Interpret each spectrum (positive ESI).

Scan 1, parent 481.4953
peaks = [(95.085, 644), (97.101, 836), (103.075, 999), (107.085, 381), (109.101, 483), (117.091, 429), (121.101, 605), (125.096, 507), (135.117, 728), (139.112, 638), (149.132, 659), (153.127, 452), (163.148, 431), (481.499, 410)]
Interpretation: Best ion formula, uncertain: C32H65O2+. It comes off at 67.5 min.
Peak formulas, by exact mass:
481.499 C32H65O2+ (precursor)
163.148 C12H19+
153.127 C10H17O+
149.132 C11H17+
139.112 C9H15O+
135.117 C10H15+
125.096 C8H13O+
121.101 C9H13+
117.091 C6H13O2+
109.101 C8H13+
107.085 C8H11+
103.075 C5H11O2+
97.101 C7H13+
95.085 C7H11+

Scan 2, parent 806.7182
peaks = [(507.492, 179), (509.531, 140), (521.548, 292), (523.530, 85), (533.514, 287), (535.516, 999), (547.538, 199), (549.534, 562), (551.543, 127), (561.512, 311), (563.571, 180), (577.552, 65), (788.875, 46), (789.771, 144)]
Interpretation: Best ion formula, uncertain: C50H96NO6+. It comes off at 69.4 min.

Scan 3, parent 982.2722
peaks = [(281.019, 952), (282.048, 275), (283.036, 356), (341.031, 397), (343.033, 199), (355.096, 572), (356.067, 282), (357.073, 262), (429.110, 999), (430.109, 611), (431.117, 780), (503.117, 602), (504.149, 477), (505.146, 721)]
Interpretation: Likely siloxane background ion. A better scan would help confirm this. It comes off at 67.4 min.

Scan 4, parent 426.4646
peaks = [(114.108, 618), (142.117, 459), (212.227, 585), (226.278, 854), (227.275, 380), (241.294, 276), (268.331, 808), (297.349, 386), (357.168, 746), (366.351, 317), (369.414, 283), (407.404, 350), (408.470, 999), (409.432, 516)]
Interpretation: Composition C28H60NO+; not identified further. A better scan would help confirm this. Some main peaks are unassigned, so the spectrum may be mixed. It comes off at 68.3 min.

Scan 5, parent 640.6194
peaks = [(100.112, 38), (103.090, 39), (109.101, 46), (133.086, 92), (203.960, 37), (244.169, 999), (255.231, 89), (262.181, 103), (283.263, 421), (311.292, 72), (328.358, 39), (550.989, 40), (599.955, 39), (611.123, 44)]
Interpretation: Best ion formula, uncertain: C40H82NO4+. A better scan would help confirm this. It comes off at 69.1 min.

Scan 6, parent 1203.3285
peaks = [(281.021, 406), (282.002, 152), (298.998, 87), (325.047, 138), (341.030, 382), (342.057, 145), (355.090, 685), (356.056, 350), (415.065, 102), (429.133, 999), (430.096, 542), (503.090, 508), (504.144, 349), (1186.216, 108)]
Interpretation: Likely siloxane background ion. A better scan would help confirm this. It comes off at 69.5 min.

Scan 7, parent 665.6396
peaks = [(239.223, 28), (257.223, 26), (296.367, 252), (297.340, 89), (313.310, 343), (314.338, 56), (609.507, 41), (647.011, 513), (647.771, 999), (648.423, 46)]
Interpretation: Best ion formula, uncertain: C43H85O4+. This ion alone may not settle the call. Some main peaks are unassigned, so the spectrum may be mixed. It comes off at 68.2 min.

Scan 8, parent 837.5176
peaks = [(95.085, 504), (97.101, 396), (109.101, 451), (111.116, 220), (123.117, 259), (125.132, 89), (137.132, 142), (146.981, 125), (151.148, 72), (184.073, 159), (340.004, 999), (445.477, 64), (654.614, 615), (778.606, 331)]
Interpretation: Small ions: 151.148 C11H19+, 137.132 C10H17+, 125.132 C9H17+, 123.117 C9H15+, 111.116 C8H15+, 109.101 C8H13+, 97.101 C7H13+, 95.085 C7H11+. No confident formula. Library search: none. It comes off at 68.6 min.

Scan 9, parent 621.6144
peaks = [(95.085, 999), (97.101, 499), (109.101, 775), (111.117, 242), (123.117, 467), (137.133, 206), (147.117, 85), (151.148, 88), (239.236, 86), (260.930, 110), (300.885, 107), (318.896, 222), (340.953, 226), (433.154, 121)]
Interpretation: Best ion formula, uncertain: C41H81O3+. It comes off at 68.4 min.
Peak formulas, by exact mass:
239.236 C16H31O+
151.148 C11H19+
147.117 C11H15+
137.133 C10H17+
123.117 C9H15+
111.117 C8H15+
109.101 C8H13+
97.101 C7H13+
95.085 C7H11+

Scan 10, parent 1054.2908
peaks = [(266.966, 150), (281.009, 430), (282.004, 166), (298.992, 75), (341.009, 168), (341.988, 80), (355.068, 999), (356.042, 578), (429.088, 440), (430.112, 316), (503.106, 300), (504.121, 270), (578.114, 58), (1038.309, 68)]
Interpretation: Likely siloxane background ion. A better scan would help confirm this. It comes off at 68.2 min.

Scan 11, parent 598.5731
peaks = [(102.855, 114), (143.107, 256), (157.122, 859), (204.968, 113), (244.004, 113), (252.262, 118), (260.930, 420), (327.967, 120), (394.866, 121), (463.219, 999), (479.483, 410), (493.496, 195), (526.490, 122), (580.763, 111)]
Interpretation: Best ion formula, uncertain: C37H76NO4+. It comes off at 67.9 min.

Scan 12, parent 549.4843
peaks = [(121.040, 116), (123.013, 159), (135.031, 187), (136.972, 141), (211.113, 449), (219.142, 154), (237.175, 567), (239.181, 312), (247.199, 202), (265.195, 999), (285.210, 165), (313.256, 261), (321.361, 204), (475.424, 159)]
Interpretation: Composition C35H65O4+; not identified further. A better scan would help confirm this. It comes off at 69.7 min.

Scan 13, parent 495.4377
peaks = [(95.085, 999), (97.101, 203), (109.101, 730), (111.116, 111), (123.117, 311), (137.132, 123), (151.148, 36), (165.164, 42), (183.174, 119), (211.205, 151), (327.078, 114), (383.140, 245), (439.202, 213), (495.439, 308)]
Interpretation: Best ion formula, uncertain: C31H59O4+. It comes off at 69.7 min.
Peak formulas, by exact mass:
495.439 C31H59O4+ (precursor)
211.205 C14H27O+
183.174 C12H23O+
165.164 C12H21+
137.132 C10H17+
123.117 C9H15+
111.116 C8H15+
109.101 C8H13+
97.101 C7H13+
95.085 C7H11+

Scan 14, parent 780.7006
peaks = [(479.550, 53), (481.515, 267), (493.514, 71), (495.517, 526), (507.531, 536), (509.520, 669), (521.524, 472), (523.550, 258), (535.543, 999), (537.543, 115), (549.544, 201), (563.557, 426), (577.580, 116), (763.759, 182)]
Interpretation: Best ion formula, uncertain: C48H94NO6+. A better scan would help confirm this. It comes off at 69.2 min.

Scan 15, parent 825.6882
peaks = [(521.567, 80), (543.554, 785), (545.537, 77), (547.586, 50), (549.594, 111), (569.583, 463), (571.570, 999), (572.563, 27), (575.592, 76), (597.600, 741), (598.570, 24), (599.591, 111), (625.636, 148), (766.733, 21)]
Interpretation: Composition C51H94NaO6+; not identified further. A better scan would help confirm this. It comes off at 69.8 min.

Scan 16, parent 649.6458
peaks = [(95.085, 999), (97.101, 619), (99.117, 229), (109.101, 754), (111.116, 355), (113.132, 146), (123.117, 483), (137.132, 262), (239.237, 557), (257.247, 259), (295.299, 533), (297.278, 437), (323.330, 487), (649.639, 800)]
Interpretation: Formula candidates: C43H85O3+ (score 0.89, explains 100%). If right, neutral C43H84O3, [M+H]+. Under C43H85O3+: fragment formulas: 323.330 C22H43O+, 297.278 C19H37O2+, 295.299 C20H39O+, 257.247 C16H33O2+, 239.237 C16H31O+, 137.132 C10H17+, 123.117 C9H15+, 113.132 C8H17+, 111.116 C8H15+, 109.101 C8H13+, 99.117 C7H15+, 97.101 C7H13+, 95.085 C7H11+. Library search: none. It comes off at 69.5 min.

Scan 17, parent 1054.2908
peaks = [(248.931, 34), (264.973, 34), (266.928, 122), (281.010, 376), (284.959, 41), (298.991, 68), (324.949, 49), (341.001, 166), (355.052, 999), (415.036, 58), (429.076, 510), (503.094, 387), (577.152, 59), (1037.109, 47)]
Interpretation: Likely siloxane background ion. A better scan would help confirm this. It comes off at 68.2 min.

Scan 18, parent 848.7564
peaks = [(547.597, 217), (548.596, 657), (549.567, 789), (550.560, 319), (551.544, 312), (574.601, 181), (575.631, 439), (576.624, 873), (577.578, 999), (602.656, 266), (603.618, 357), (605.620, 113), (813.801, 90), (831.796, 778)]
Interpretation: Composition C53H100NO6+; not identified further. What was isolated is the M+2 isotope of that ion. It comes off at 69.8 min.

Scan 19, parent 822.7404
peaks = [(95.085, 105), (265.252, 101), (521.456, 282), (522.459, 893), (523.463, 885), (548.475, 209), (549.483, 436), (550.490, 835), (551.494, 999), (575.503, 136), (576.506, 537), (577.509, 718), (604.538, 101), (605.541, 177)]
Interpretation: Best ion formula, uncertain: C51H98NO6+. What was isolated is the M+2 isotope of that ion. It comes off at 69.7 min.

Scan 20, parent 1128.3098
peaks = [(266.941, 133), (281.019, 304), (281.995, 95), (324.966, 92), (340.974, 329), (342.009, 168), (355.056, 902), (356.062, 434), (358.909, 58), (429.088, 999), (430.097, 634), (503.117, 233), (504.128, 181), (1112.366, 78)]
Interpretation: Likely siloxane background ion. A better scan would help confirm this. It comes off at 68.9 min.

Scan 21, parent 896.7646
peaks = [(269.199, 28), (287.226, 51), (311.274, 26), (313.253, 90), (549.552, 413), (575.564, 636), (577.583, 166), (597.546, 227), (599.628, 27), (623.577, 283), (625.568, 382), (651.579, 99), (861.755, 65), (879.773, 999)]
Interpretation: Best ion formula, uncertain: C57H102NO6+. It comes off at 69.8 min.

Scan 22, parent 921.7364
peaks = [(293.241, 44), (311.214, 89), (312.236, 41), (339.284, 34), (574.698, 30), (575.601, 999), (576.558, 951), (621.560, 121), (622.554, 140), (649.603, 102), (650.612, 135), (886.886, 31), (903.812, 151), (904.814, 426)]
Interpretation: Best ion formula, uncertain: C54H102N2O7P+. This ion alone may not settle the call. It comes off at 69.4 min.

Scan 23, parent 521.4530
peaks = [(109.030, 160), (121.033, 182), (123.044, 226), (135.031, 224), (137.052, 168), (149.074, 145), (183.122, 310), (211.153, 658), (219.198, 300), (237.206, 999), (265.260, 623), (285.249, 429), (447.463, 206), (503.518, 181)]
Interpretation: Composition C33H61O4+; not identified further. A better scan would help confirm this. Some main peaks are unassigned, so the spectrum may be mixed. It comes off at 69.7 min.

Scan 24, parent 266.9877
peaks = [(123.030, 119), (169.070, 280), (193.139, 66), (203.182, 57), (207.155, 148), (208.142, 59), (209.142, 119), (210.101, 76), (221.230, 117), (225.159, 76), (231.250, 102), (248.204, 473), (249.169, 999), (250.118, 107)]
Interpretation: Likely inorganic or metal-containing ion. A better scan would help confirm this. It comes off at 68.0 min.

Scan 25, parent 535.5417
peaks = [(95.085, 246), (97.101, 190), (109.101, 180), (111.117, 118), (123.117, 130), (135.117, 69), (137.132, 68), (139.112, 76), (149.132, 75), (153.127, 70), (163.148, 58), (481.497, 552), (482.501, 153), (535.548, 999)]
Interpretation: Likely inorganic or metal-containing ion. A better scan would help confirm this. It comes off at 67.5 min.

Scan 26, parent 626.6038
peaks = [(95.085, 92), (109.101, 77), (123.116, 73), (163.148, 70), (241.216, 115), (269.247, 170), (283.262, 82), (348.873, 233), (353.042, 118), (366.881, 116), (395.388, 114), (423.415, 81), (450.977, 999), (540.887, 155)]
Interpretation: Composition C39H80NO4+; not identified further. A better scan would help confirm this. It comes off at 68.5 min.

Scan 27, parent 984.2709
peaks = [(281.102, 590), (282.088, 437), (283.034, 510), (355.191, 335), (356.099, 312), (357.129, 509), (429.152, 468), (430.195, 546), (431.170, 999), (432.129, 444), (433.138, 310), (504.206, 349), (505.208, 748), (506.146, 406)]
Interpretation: Likely siloxane background ion. A better scan would help confirm this. It comes off at 67.5 min.

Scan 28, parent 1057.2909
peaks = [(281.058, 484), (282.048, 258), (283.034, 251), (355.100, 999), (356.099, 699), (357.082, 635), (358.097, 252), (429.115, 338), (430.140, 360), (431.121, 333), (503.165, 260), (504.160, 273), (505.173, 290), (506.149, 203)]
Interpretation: Likely siloxane background ion. A better scan would help confirm this. It comes off at 68.3 min.

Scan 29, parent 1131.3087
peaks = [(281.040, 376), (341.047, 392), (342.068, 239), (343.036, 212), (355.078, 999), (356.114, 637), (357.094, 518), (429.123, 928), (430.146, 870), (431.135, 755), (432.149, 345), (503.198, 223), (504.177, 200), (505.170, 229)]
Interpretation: Best ion formula, uncertain: C50H60NaO28+. It comes off at 68.9 min.
Peak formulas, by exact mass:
505.170 C25H29O11+
504.177 C29H28O8+•
431.135 C13H28NaO14+
430.146 C19H26O11+•
357.094 C17H18NaO7+
355.078 C17H16NaO7+
341.047 C12H14NaO10+

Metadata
Source: Homo sapiens
Instrument: LTQ Orbitrap Velos
Method: lipidomics, positive mode
Treatment: MERS-CoV delta35 mutant infection
Time: 7 hours
Material: Calu-3 2B4 cells
Data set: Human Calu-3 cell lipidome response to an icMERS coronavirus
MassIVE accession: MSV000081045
